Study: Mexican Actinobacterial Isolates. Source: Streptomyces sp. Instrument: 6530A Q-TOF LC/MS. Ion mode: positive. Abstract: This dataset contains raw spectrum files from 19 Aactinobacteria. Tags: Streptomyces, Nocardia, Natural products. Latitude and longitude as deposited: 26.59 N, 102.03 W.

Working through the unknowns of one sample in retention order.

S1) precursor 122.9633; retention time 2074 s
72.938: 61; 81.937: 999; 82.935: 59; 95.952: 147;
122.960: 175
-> Likely inorganic or metal-containing ion. Estimated probability 0.80.

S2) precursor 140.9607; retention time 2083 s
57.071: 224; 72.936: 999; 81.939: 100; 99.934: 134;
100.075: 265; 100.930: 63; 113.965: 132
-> Likely inorganic or metal-containing ion. Estimated probability 0.80.

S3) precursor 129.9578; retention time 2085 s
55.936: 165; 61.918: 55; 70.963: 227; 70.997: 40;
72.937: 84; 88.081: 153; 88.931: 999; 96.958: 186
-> Likely inorganic or metal-containing ion. This scan alone may not settle the call. Estimated probability 0.73.

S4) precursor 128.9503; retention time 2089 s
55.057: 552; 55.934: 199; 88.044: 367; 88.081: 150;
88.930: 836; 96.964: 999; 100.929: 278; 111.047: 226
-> Tentative composition C2H3Cl2O2+. Much of the strong signal is not assigned to this ion.

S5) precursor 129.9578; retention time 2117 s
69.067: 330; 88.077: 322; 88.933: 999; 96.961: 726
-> Likely inorganic or metal-containing ion. This scan alone may not settle the call. Estimated probability 0.74.

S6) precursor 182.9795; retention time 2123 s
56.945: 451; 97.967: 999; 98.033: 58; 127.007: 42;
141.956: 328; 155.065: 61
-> Likely inorganic or metal-containing ion. Estimated probability 0.80.

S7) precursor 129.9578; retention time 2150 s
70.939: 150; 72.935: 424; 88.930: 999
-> Likely inorganic or metal-containing ion. Estimated probability 0.80.

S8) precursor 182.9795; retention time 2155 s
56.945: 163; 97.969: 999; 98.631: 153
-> Likely inorganic or metal-containing ion. This scan alone may not settle the call. Estimated probability 0.78.

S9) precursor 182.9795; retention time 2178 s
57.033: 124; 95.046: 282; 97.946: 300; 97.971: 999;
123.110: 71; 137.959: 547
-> Likely inorganic or metal-containing ion. Estimated probability 0.80.

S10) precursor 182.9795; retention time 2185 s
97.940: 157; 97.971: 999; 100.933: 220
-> Likely inorganic or metal-containing ion. Estimated probability 0.80.

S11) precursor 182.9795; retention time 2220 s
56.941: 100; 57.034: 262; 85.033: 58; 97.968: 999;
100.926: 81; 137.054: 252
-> Likely inorganic or metal-containing ion. This scan alone may not settle the call. Estimated probability 0.78.

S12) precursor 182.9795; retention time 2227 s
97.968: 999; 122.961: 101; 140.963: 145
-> Likely inorganic or metal-containing ion. This scan alone may not settle the call. Estimated probability 0.78.

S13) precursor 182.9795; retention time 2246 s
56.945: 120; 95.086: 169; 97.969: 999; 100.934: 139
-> Likely inorganic or metal-containing ion. This scan alone may not settle the call. Estimated probability 0.78.

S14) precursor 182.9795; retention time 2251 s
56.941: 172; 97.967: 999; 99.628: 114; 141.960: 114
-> Likely inorganic or metal-containing ion. Estimated probability 0.80.

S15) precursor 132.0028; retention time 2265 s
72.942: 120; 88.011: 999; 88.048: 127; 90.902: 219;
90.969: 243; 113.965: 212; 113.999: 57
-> Likely inorganic or metal-containing ion. This scan alone may not settle the call. Estimated probability 0.77.
